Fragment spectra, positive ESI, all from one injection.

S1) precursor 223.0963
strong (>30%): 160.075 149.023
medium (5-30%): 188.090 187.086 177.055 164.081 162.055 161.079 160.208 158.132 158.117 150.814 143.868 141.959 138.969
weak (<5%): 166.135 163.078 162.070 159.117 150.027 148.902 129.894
Likely Diethyl phthalate, CCOC(=O)c1ccccc1C(=O)OCC (C12H14O4, [M+H]+). Much of the strong signal is not assigned to this ion. It comes off at 403 s.

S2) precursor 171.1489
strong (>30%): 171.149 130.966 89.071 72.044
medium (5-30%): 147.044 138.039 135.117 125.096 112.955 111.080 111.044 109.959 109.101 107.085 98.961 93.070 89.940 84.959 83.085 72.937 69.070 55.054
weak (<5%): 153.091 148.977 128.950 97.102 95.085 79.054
The ion is C9H19N2O+. (p = 0.96). It comes off at 421 s.
Fragment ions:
  m/z 55.054 C4H7+
  m/z 69.070 C5H9+
  m/z 72.044 C3H6NO+
  m/z 79.054 C6H7+
  m/z 83.085 C6H11+
  m/z 89.071 C3H9N2O+
  m/z 93.070 C7H9+
  m/z 95.085 C7H11+
  m/z 97.102 C7H13+
  m/z 107.085 C8H11+
  m/z 109.101 C8H13+
  m/z 111.080 C7H11O+
  m/z 125.096 C8H13O+
  m/z 171.149 C9H19N2O+ (precursor)

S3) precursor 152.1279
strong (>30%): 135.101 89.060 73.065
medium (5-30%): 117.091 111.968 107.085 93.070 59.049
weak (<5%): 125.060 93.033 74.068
[M+NH4]+ of C6H14O3; best candidate, uncertain: 2-(2-Ethoxyethoxy)ethanol, CCOCCOCCO. Class: Organooxygen compounds. (p = 0.54). It comes off at 406 s.
Fragment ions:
  m/z 59.049 C3H7O+
  m/z 73.065 C4H9O+
  m/z 89.060 C4H9O2+
  m/z 117.091 C6H13O2+
  m/z 135.101 C6H15O3+
Candidates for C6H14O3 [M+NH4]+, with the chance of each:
  2-(2-Ethoxyethoxy)ethanol, CCOCCOCCO: 0.54
  not listed: 0.46

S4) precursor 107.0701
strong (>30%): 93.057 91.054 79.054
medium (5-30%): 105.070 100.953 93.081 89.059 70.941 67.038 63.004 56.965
The ion is C4H11O3+. Much of the strong signal is not assigned to this ion. It comes off at 415 s.

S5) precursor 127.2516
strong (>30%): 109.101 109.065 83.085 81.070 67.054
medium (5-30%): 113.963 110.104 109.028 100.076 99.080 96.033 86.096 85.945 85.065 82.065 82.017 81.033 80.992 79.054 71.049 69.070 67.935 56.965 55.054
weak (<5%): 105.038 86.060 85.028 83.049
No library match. No formula scored well. It comes off at 404 s.

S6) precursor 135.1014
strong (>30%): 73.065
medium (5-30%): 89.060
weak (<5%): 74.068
Likely 2-(2-Ethoxyethoxy)ethanol, CCOCCOCCO (C6H14O3, [M+H]+). Class: Organooxygen compounds. (p = 0.80). It comes off at 407 s.
Fragment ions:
  m/z 73.065 C4H9O+
  m/z 89.060 C4H9O2+
Candidates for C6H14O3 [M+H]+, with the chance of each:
  2-(2-Ethoxyethoxy)ethanol, CCOCCOCCO: 0.80
  not listed: 0.20

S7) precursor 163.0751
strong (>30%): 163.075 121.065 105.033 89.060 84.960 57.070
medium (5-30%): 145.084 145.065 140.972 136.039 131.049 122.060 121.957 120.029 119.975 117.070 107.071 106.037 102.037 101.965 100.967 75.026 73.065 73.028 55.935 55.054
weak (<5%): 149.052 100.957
Ion C10H11O2+, likely [M+H]+ of C10H10O2; structure open. (p = 0.79). It comes off at 419 s.
Fragment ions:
  m/z 55.054 C4H7+
  m/z 73.028 C3H5O2+
  m/z 105.033 C7H5O+
  m/z 117.070 C9H9+
  m/z 121.065 C8H9O+
  m/z 131.049 C9H7O+
  m/z 145.065 C10H9O+
  m/z 163.075 C10H11O2+ (precursor)
Candidates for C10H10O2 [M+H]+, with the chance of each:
  Benzoylacetone, CC(=O)CC(=O)c1ccccc1: 0.34
  not listed: 0.66

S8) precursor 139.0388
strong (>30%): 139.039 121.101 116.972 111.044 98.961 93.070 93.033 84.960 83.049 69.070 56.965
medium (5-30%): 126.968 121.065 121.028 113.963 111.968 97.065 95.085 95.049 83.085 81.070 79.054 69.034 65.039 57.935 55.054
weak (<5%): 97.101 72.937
The ion is C7H7O3+. It comes off at 413 s.

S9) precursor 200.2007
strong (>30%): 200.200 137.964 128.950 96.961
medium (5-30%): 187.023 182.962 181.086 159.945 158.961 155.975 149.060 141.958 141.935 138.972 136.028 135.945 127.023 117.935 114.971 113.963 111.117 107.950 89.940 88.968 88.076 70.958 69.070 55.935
Best ion formula, uncertain: C12H26NO+. This scan alone may not settle the call. Much of the strong signal is not assigned to this ion. It comes off at 416 s.

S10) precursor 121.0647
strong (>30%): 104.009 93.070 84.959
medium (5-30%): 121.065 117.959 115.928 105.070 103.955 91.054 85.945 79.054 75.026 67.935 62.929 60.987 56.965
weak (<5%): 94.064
The ion is C8H9O+. Possibly formed in the source. Much of the strong signal is not assigned to this ion. It comes off at 421 s.

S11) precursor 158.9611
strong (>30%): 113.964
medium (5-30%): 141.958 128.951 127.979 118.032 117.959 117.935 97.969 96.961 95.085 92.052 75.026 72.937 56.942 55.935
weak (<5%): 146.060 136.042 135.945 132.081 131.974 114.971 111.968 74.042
Likely inorganic or metal-containing ion. (p = 0.80). It comes off at 408 s.

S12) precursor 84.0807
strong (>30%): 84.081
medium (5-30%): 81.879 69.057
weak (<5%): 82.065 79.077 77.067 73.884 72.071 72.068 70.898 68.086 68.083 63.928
The ion is C5H10N+. It comes off at 403 s.

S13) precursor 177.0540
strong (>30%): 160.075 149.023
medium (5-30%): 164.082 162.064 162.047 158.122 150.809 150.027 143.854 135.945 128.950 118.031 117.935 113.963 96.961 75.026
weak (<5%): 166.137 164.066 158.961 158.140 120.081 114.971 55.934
Best ion formula, uncertain: C10H9O3+. Much of the strong signal is not assigned to this ion. It comes off at 410 s.

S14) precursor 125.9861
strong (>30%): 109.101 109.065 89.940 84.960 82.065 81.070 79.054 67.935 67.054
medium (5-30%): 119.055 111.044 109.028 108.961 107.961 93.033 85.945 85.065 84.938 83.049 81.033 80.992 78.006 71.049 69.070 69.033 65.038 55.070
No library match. No formula scored well. It comes off at 412 s.

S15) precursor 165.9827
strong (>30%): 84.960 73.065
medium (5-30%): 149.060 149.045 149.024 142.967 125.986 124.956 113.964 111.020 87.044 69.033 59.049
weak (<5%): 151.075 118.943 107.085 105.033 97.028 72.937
Likely inorganic or metal-containing ion. This scan alone may not settle the call. (p = 0.78). It comes off at 414 s.

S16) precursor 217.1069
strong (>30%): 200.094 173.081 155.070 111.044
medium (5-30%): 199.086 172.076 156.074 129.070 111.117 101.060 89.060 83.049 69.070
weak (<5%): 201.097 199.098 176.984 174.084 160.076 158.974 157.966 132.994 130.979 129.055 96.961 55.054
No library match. Tentative formulas, best first: C10H17O5+ (64% of fragment height). If right, neutral C10H16O5, [M+H]+. Under C10H17O5+: fragments: 173.081 C8H13O4+, 155.070 C8H11O3+, 111.117 C8H15+, 111.044 C6H7O2+, 101.060 C5H9O2+, 89.060 C4H9O2+, 83.049 C5H7O+, 69.070 C5H9+, 55.054 C4H7+. It comes off at 405 s.

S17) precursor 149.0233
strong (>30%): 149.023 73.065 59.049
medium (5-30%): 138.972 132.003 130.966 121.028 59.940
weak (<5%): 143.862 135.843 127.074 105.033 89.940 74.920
Best ion formula, uncertain: C8H5O3+. Possibly formed in the source. It comes off at 410 s.

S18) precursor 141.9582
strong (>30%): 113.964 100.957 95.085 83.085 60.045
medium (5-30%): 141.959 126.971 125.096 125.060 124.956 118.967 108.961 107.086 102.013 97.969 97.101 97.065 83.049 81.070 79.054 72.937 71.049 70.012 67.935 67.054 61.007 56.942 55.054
Reads as iron adduct ion (FeC3H4NO2+). (p = 0.97). It comes off at 411 s.

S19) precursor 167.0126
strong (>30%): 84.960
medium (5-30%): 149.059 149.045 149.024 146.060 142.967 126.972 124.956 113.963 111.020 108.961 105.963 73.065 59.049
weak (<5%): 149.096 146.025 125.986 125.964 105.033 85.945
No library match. No formula scored well. By mass alone: 59.049 C3H7O+. It comes off at 422 s.

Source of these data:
Organisms in the study include: Aspergillaceae sp., Meruliaceae sp.
Acquired on: Q Exactive Plus
Sample: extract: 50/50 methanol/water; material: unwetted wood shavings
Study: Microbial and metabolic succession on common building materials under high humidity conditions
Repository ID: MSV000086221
